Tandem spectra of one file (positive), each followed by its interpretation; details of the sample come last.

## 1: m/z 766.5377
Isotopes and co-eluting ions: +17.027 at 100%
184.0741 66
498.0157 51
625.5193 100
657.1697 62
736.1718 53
Composition C43H77NO8P+; not identified further. Much of the strong signal is not assigned to this ion. Observed at 11.4 min. CE 30.

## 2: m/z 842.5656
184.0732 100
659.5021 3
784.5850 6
Ion formula probably C47H82NNaO8P+. Confidence 0.82. Observed at 11.4 min. CE 30.

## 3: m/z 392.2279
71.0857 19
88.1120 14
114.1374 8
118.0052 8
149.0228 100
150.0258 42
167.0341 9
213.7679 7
Ion formula probably C18H34NO8+. This ion alone may not settle the call. Confidence 0.72. The spectrum may be mixed. Observed at 11.4 min. CE 30.
Peak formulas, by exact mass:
  167.0341 = C8H7O4+
  149.0228 = C8H5O3+
  88.1120 = C5H14N+
  71.0857 = C5H11+

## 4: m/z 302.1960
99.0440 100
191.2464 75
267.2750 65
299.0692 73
Composition C15H28NO5+; not identified further. Much of the strong signal is not assigned to this ion. The spectrum may be mixed. Observed at 11.3 min. CE 30.

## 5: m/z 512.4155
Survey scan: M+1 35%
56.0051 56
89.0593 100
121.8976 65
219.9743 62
Composition C26H58NO8+; not identified further. This scan alone may not settle the call. Much of the strong signal is not assigned to this ion. Observed at 11.3 min. CE 30.

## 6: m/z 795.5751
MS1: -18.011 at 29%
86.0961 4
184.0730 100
Tentatively PE-NMe2(18:3(6Z,9Z,12Z)/20:2(11Z,14Z)), CCCCCC=CCC=CCC=CCCCCC(=O)OCC(COP(=O)(O)OCCN(C)C)OC(=O)CCCCCCCCCC=CCC=CCCCCC or a related isomer (C45H80NO8P, [M+H]+). The selected precursor is its M+1 isotope peak. Confidence 0.50. Observed at 11.4 min. CE 30.

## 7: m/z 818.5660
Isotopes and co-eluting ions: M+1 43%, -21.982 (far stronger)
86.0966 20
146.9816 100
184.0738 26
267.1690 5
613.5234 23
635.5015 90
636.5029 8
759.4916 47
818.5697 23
Ion formula probably C45H82NNaO8P+. Likely class: Glycerophospholipids. Confidence 0.61. Observed at 11.4 min. CE 30.
Peak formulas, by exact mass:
  818.5697 = C45H82NNaO8P+ precursor
  759.4916 = C42H73NaO8P+ (loss of C3H9N)
  146.9816 = C2H5NaO4P+
  86.0966 = C5H12N+

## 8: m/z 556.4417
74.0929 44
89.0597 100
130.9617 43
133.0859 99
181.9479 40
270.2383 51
Ion C28H62NO9+, likely [M+NH4]+ of C28H58O9; structure open. This scan alone may not settle the call. Confidence 0.86. Observed at 11.3 min. CE 30.
Peak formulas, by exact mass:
  133.0859 = C6H13O3+
  89.0597 = C4H9O2+
Chance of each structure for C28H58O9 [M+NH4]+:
  Octaethylene glycol monododecyl ether, CCCCCCCCCCCCOCCOCCOCCOCCOCCOCCOCCOCCO (0.40)
  CCCCCCCOCCOCCOCCOCCOCCOCCOCCOCCOCCCCC (0.08)
  CCCCCCOCCOCCOCCOCCOCCOCCOCCOCCOCCCCCC (0.03)
  not listed (0.49)

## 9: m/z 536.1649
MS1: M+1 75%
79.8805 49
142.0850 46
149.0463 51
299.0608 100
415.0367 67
Reads as siloxane background ion. This scan alone may not settle the call. Confidence 0.93. Observed at 11.4 min. CE 30.

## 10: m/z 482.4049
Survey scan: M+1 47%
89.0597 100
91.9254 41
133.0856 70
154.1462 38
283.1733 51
Ion C25H56NO7+, likely [M+NH4]+ of C25H52O7; structure open. This scan alone may not settle the call. Confidence 0.92. Observed at 11.4 min. CE 30.
Chance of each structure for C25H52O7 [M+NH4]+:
  CCCCCCCCCCCCCOCCOCCOCCOCCOCCOCCO (0.30)
  CCCCCCCCCCCC(C)OCCOCCOCCOCCOCCOCCO (in silico) (0.04)
  CC(C)CCCCCCCCCCOCCOCCOCCOCCOCCOCCO (0.03)
  not listed (0.63)

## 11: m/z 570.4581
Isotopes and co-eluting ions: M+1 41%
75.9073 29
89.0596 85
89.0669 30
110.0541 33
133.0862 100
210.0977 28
Composition C29H64NO9+; not identified further. This scan alone may not settle the call. Confidence 0.95. Observed at 11.3 min. CE 30.
Peak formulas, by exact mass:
  210.0977 = C7H16NO6+
  133.0862 = C6H13O3+
  89.0596 = C4H9O2+

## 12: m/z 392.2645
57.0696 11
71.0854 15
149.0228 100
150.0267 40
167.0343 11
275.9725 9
Ion formula probably C19H38NO7+. The call may need more than this one scan. Confidence 0.54. The spectrum may be mixed. Observed at 11.3 min. CE 30.
Peak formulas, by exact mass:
  167.0343 = C8H7O4+
  149.0228 = C8H5O3+
  71.0854 = C5H11+
  57.0696 = C4H9+

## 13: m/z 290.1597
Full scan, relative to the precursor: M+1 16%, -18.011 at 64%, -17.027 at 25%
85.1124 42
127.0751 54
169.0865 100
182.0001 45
Ion C13H24NO6+, likely [M+NH4]+ of C13H20O6; structure open. This scan alone may not settle the call. Confidence 0.88. Observed at 11.3 min. CE 30.
Peak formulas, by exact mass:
  169.0865 = C9H13O3+
  127.0751 = C7H11O2+

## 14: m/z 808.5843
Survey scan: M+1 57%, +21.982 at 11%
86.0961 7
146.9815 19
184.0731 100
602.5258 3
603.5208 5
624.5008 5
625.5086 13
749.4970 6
Tentatively the lipid PC 38:5 (C46H82NO8P, [M+H]+). Confidence 0.56. Observed at 11.4 min. CE 30.
Peak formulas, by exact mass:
  184.0731 = C5H15NO4P+
  86.0961 = C5H12N+

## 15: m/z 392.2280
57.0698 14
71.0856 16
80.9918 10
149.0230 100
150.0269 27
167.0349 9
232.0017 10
Ion formula probably C18H34NO8+. This ion alone may not settle the call. Confidence 0.52. The spectrum may be mixed. Observed at 11.3 min. CE 30.
Peak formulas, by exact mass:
  149.0230 = C8H5O3+
  71.0856 = C5H11+
  57.0698 = C4H9+

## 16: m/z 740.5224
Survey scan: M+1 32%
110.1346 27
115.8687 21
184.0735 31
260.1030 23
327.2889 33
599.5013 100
Ion formula probably C41H75NO8P+. Confidence 0.80. Observed at 11.4 min. CE 30.
Peak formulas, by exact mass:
  599.5013 = C39H67O4+
  327.2889 = C20H39O3+
  260.1030 = C15H16O4+•
  184.0735 = C5H15NO4P+

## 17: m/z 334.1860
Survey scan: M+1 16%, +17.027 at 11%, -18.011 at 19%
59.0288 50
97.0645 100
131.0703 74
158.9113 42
Ion formula probably C15H28NO7+. This scan alone may not settle the call. Confidence 0.83. Observed at 11.4 min. CE 30.
Peak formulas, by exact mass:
  131.0703 = C6H11O3+
  97.0645 = C6H9O+

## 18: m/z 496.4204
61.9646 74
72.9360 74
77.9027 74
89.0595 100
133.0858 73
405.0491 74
Ion formula probably C26H58NO7+. Much of the strong signal is not assigned to this ion. Observed at 11.3 min. CE 30.

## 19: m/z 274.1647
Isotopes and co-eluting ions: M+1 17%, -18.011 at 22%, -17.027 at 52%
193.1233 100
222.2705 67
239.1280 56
Ion formula probably C13H24NO5+. Observed at 11.4 min. CE 30.

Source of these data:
Organism or sample type: Caenorhabditis elegans
Acquired on: Thermo Orbitrap ID-X Tribrid
Study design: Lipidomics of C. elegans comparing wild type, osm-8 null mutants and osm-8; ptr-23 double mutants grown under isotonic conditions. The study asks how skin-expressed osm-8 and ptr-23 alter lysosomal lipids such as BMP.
Sample: time: day 1 adult; material: whole worms (day 1 adults); genotype: osm-8(dr170) ptr-23(dr180) double mutant; method: positive mode lipidomics, C18; medium: NGM plates with OP50, 51 mM NaCl
Data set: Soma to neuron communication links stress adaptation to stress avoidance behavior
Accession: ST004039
